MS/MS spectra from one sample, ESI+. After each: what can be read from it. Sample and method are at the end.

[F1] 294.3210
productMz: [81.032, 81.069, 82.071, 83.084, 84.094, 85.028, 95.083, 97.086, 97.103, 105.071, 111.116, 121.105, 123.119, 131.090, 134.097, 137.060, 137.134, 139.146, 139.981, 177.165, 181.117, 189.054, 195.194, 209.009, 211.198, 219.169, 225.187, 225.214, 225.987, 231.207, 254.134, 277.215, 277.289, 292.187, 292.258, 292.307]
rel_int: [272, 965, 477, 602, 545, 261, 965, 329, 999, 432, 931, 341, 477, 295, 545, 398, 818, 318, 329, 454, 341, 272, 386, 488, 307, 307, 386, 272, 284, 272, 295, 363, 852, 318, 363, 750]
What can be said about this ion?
By mass alone: 85.028 C4H5O2+, 81.069 C6H9+. Elutes at 7.3 min.

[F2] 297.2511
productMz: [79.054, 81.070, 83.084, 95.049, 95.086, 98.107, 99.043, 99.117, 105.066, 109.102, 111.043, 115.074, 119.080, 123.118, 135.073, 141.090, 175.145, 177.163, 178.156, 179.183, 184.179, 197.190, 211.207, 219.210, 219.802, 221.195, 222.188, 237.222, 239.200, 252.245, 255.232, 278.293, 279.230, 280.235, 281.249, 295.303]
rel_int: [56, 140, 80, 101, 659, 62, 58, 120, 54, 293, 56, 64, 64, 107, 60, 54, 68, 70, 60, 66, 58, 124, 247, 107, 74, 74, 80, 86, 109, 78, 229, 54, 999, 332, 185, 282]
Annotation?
By mass alone: 99.117 C7H15+, 95.086 C7H11+, 81.070 C6H9+, 79.054 C6H7+. Elutes at 7.4 min.

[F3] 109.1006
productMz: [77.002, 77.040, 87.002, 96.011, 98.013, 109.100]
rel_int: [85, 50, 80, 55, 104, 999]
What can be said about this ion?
Tentative composition C8H13+. May be an in-source fragment. Elutes at 7.4 min.

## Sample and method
Acquired on: maXis
Study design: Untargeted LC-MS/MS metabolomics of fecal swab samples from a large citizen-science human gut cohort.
Run type: blank
Dataset: AmericanGut3K dataset
